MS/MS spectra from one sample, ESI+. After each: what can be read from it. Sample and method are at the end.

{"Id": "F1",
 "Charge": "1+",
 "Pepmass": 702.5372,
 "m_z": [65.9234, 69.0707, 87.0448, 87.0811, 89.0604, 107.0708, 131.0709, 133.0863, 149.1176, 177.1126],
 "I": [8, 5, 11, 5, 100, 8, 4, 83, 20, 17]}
Ion formula probably C35H76NO12+. Observed at 3.0 min. Energy setting: 27.5.
Peak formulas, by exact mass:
- 69.0707: C5H9+
- 87.0448: C4H7O2+
- 87.0811: C5H11O+
- 89.0604: C4H9O2+
- 107.0708: C4H11O3+
- 131.0709: C6H11O3+
- 133.0863: C6H13O3+
- 149.1176: C7H17O3+
- 177.1126: C8H17O4+
Chance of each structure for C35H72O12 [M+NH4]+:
- CCCCCCCCCCCCCOCCOCCOCCOCCOCCOCCOCCOCCOCCOCCOCCO (41%)
- something else (59%)

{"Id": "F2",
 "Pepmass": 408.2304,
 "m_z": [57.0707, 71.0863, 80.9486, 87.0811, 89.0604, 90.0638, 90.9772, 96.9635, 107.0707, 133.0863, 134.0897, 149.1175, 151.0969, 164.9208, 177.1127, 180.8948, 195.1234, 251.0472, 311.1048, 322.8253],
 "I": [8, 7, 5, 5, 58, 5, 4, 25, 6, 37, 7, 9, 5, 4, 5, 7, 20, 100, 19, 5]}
By mass alone: 149.1175 C7H17O3+, 133.0863 C6H13O3+, 107.0707 C4H11O3+, 89.0604 C4H9O2+. Often a marker: 133.0863 (polyethylene glycol unit), 89.0604 (polyethylene glycol unit); isomers are possible. No formula scored well. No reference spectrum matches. Observed at 2.9 min. Energy setting: 27.5.

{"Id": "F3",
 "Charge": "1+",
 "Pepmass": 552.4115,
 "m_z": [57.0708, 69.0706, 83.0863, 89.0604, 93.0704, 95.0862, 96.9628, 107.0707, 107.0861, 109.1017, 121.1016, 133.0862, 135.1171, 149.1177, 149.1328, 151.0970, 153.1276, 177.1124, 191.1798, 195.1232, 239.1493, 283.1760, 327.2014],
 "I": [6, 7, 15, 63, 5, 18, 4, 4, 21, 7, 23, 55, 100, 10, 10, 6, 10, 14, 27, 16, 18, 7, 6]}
Ion formula probably C28H58NO9+. Observed at 3.0 min. Energy setting: 27.5.
Peak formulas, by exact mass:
- 57.0708: C4H9+
- 69.0706: C5H9+
- 83.0863: C6H11+
- 89.0604: C4H9O2+
- 93.0704: C7H9+
- 95.0862: C7H11+
- 107.0707: C4H11O3+
- 107.0861: C8H11+
- 109.1017: C8H13+
- 121.1016: C9H13+
- 133.0862: C6H13O3+
- 135.1171: C10H15+
- 149.1177: C7H17O3+
- 149.1328: C11H17+
- 151.0970: C6H15O4+
- 153.1276: C10H17O+
- 177.1124: C8H17O4+
- 191.1798: C14H23+
- 195.1232: C8H19O5+
- 239.1493: C10H23O6+
- 283.1760: C12H27O7+
- 327.2014: C14H31O8+

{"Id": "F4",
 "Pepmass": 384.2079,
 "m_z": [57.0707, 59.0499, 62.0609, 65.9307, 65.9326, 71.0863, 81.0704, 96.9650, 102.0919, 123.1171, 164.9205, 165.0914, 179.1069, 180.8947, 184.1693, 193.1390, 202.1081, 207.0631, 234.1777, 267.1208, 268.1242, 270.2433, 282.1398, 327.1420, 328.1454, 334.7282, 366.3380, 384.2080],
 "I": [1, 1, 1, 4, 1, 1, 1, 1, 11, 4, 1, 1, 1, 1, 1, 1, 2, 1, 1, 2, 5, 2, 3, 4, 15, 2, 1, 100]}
Ion formula C18H32NaO7+; adduct and structure open. What was isolated is the M+1 isotope of that ion. Observed at 3.0 min. Energy setting: 27.5.

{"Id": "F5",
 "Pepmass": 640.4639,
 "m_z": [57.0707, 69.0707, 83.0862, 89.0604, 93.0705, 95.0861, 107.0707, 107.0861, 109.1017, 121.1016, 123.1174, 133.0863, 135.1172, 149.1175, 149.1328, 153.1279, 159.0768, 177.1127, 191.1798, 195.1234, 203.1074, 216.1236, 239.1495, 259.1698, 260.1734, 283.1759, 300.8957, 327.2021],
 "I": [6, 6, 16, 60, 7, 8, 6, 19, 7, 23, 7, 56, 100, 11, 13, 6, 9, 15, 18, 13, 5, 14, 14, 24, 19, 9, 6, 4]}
Ion formula probably C32H66NO11+. The call may need more than this one scan. Observed at 3.0 min. Energy setting: 27.5.
Peak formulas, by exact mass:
- 57.0707: C4H9+
- 69.0707: C5H9+
- 83.0862: C6H11+
- 89.0604: C4H9O2+
- 93.0705: C7H9+
- 95.0861: C7H11+
- 107.0707: C4H11O3+
- 107.0861: C8H11+
- 109.1017: C8H13+
- 121.1016: C9H13+
- 123.1174: C9H15+
- 133.0863: C6H13O3+
- 135.1172: C10H15+
- 149.1175: C7H17O3+
- 149.1328: C11H17+
- 153.1279: C10H17O+
- 177.1127: C8H17O4+
- 191.1798: C14H23+
- 195.1234: C8H19O5+
- 203.1074: C13H15O2+
- 216.1236: C10H18NO4+
- 239.1495: C10H23O6+
- 259.1698: C17H23O2+
- 283.1759: C12H27O7+
- 327.2021: C14H31O8+

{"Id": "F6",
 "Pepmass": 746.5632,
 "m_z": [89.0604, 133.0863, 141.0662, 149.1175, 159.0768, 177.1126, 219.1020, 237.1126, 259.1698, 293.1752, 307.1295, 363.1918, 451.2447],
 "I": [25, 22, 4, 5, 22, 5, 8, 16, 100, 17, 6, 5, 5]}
Ion formula probably C37H80NO13+. This scan alone may not settle the call. The spectrum may be mixed. Observed at 2.9 min. Energy setting: 27.5.
Peak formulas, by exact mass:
- 89.0604: C4H9O2+
- 133.0863: C6H13O3+
- 149.1175: C7H17O3+
- 177.1126: C8H17O4+
- 219.1020: C13H15O3+
- 237.1126: C13H17O4+
- 259.1698: C17H23O2+
- 293.1752: C17H25O4+
Chance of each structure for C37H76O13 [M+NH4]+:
- CCCCCCCCCCCCCOCCOCCOCCOCCOCCOCCOCCOCCOCCOCCOCCOCCO (12%)
- CCCCCCCCCCOCCOCCOCCOCCOCCOCCOCCOCCOCCOCCOCCOCCOC(C)C (4%)
- something else (84%)

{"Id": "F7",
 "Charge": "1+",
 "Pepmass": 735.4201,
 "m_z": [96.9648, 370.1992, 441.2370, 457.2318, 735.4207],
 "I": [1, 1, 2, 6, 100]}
C40H60N2NaO9+; most likely C40H60N2O9 as [M+Na]+. No structure assigned. Likely class: Carboxylic acids and derivatives. Observed at 2.9 min. Energy setting: 27.5.
Peak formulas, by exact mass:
- 370.1992: C20H29NNaO4+
- 441.2370: C23H34N2NaO5+
- 457.2318: C23H34N2NaO6+
- 735.4207: C40H60N2NaO9+ (precursor)

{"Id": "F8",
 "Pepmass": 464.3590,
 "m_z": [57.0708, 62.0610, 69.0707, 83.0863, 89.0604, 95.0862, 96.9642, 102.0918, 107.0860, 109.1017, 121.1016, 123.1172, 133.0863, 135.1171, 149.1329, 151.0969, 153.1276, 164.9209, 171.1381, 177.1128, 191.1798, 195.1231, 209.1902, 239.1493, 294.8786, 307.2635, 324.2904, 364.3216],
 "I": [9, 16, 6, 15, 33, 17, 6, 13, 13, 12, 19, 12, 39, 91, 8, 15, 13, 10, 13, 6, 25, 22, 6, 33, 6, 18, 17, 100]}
Ion formula probably C24H50NO7+. The call may need more than this one scan. Observed at 3.0 min. Energy setting: 27.5.
Peak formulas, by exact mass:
- 57.0708: C4H9+
- 69.0707: C5H9+
- 83.0863: C6H11+
- 95.0862: C7H11+
- 107.0860: C8H11+
- 109.1017: C8H13+
- 121.1016: C9H13+
- 123.1172: C9H15+
- 135.1171: C10H15+
- 149.1329: C11H17+
- 151.0969: C6H15O4+
- 153.1276: C10H17O+
- 171.1381: C10H19O2+
- 191.1798: C14H23+
- 195.1231: C8H19O5+
- 209.1902: C14H25O+
- 239.1493: C10H23O6+
- 364.3216: C23H42NO2+

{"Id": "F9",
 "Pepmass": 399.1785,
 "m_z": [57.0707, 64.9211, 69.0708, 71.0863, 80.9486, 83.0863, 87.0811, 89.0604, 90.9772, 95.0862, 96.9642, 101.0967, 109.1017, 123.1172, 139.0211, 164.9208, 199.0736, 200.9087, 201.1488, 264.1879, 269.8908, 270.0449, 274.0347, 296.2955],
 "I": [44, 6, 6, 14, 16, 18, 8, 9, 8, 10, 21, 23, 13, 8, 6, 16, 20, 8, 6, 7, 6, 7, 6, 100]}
Ion formula C18H32KO7+; adduct and structure open. This ion alone may not settle the call. Observed at 3.0 min. Energy setting: 27.5.

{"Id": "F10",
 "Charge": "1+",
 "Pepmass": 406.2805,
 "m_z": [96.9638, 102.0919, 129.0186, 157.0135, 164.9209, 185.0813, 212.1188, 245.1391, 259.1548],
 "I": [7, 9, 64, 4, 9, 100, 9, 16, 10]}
[M+NH4]+ of C20H36O7; a weak lead is CCCCCCOC(=O)C(O)(CC(=O)OCCCC)CC(=O)OCCCC or something close to it. Likely class: Carboxylic acids and derivatives. Observed at 3.0 min. Energy setting: 27.5.
Peak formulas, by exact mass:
- 129.0186: C5H5O4+
- 157.0135: C6H5O5+
- 185.0813: C9H13O4+
- 245.1391: C12H21O5+
- 259.1548: C13H23O5+
Chance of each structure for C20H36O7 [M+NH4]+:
- CCCCCCOC(=O)C(O)(CC(=O)OCCCC)CC(=O)OCCCC (41%)
- CCCCCCOC(=O)CC(O)(CC(=O)OCCCC)C(=O)OCCCC (in silico) (7%)
- something else (52%)

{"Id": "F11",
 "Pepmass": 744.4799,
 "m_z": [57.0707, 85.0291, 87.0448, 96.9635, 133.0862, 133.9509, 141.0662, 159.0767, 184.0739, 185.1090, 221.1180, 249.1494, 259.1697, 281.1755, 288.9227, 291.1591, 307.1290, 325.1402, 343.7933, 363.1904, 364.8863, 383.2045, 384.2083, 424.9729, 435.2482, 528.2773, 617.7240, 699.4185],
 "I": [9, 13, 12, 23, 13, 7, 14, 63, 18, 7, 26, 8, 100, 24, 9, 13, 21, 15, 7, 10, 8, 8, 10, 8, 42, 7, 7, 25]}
By mass alone: 159.0767 C6H11N2O3+, 141.0662 C6H9N2O2+, 133.0862 C6H13O3+, 87.0448 C4H7O2+, 85.0291 C4H5O2+. No formula scored well. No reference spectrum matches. Observed at 3.0 min. Energy setting: 27.5.

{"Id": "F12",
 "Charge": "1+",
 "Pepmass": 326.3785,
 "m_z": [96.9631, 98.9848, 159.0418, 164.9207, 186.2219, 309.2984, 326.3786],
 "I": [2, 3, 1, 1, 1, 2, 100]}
Ion formula probably C22H48N+. Observed at 3.0 min. Energy setting: 27.5.

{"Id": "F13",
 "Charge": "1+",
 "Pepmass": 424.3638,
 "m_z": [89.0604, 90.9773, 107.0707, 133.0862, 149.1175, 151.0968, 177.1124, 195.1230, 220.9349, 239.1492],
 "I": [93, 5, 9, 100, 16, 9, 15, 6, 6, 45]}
Likely Laureth-5, CCCCCCCCCCCCOCCOCCOCCOCCOCCO or a close isomer (C22H46O6, [M+NH4]+). Likely class: Organooxygen compounds. Observed at 3.0 min. Energy setting: 27.5.
Peak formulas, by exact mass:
- 107.0707: C4H11O3+
- 149.1175: C7H17O3+
- 151.0968: C6H15O4+
- 195.1230: C8H19O5+
- 239.1492: C10H23O6+
Chance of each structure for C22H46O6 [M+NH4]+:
- Laureth-5, CCCCCCCCCCCCOCCOCCOCCOCCOCCO (24%)
- CCCCCCCCCCC(C)OCCOCCOCCOCCOCCO (17%)
- CCCCCCCCCC(CC)OCCOCCOCCOCCOCCO (9%)
- CCCCCCCC(CCCC)OCCOCCOCCOCCOCCO (4%)
- something else (46%)

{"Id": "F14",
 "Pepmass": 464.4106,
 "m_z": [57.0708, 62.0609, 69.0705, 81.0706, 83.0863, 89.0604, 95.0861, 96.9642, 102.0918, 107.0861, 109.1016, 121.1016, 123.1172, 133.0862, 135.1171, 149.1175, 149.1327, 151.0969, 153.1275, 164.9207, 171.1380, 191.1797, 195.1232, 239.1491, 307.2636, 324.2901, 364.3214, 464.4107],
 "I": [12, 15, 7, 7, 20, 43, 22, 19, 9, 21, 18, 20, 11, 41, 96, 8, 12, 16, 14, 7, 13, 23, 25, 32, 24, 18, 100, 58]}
By mass alone: 171.1380 C10H19O2+, 153.1275 C10H17O+, 151.0969 C6H15O4+, 149.1327 C11H17+, 149.1175 C7H17O3+, 135.1171 C10H15+, 133.0862 C6H13O3+, 123.1172 C9H15+, 121.1016 C9H13+, 109.1016 C8H13+, 107.0861 C8H11+, 102.0918 C5H12NO+, 95.0861 C7H11+, 89.0604 C4H9O2+, 83.0863 C6H11+, 81.0706 C6H9+, 69.0705 C5H9+. Often a marker: 133.0862 (polyethylene glycol unit), 89.0604 (polyethylene glycol unit); isomers are possible. No formula scored well. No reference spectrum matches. The spectrum may be mixed. Observed at 3.0 min. Energy setting: 27.5.

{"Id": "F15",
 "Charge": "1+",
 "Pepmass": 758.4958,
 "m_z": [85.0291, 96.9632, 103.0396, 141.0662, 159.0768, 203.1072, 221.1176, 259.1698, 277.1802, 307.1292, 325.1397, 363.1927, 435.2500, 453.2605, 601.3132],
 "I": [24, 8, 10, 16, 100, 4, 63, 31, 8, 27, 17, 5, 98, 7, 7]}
By mass alone: 159.0768 C6H11N2O3+, 141.0662 C6H9N2O2+, 103.0396 C4H7O3+, 85.0291 C4H5O2+. Tentative formulas, best first: C40H69N3NaO9+ (score 0.43, explains 96%). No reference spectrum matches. Observed at 2.9 min. Energy setting: 27.5.

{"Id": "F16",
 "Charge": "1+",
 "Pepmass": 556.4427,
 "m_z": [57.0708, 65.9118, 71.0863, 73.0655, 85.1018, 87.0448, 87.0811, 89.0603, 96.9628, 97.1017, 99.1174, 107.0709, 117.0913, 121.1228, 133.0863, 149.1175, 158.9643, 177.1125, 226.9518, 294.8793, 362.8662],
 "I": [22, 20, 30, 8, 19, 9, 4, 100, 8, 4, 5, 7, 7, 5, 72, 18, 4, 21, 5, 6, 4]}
Likely Octaethylene glycol monododecyl ether, CCCCCCCCCCCCOCCOCCOCCOCCOCCOCCOCCOCCO or a close isomer (C28H58O9, [M+NH4]+). Observed at 3.0 min. Energy setting: 27.5.
Peak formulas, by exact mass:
- 57.0708: C4H9+
- 71.0863: C5H11+
- 73.0655: C4H9O+
- 85.1018: C6H13+
- 87.0448: C4H7O2+
- 87.0811: C5H11O+
- 89.0603: C4H9O2+
- 97.1017: C7H13+
- 99.1174: C7H15+
- 107.0709: C4H11O3+
- 117.0913: C6H13O2+
- 133.0863: C6H13O3+
- 149.1175: C7H17O3+
- 177.1125: C8H17O4+
Chance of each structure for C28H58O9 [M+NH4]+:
- Octaethylene glycol monododecyl ether, CCCCCCCCCCCCOCCOCCOCCOCCOCCOCCOCCOCCO (72%)
- something else (28%)

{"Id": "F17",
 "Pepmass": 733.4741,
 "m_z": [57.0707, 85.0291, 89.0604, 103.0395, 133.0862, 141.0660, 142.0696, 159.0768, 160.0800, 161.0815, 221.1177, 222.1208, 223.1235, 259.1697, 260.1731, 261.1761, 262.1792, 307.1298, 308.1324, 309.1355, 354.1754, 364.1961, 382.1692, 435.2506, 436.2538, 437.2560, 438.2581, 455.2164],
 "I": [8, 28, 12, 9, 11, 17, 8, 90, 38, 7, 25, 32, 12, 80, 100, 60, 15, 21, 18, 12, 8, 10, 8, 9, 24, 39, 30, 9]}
By mass alone: 159.0768 C6H11N2O3+, 141.0660 C6H9N2O2+, 133.0862 C6H13O3+, 103.0395 C4H7O3+, 89.0604 C4H9O2+, 85.0291 C4H5O2+. No formula scored well. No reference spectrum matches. Observed at 3.0 min. Energy setting: 27.5.

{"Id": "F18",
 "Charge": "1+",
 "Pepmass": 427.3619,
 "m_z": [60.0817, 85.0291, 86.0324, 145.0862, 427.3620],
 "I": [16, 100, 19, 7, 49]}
Ion formula C25H48NO4+; adduct and structure open. What was isolated is the M+1 isotope of that ion. Observed at 3.0 min. Energy setting: 27.5.

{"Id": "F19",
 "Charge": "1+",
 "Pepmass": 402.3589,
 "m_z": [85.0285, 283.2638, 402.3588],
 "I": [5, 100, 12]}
Ion formula probably C23H48NO4+. This scan alone may not settle the call. Observed at 3.0 min. Energy setting: 27.5.
Peak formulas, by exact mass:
- 85.0285: C4H5O2+
- 283.2638: C18H35O2+
- 402.3588: C23H48NO4+ (precursor)

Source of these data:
Source: Homo sapiens
Instrument: Thermo Q Exactive Orbitrap
Material: adipose tissue
Clinical group: healthy
Extract: acetonitrile phase (polar lipids)
Sample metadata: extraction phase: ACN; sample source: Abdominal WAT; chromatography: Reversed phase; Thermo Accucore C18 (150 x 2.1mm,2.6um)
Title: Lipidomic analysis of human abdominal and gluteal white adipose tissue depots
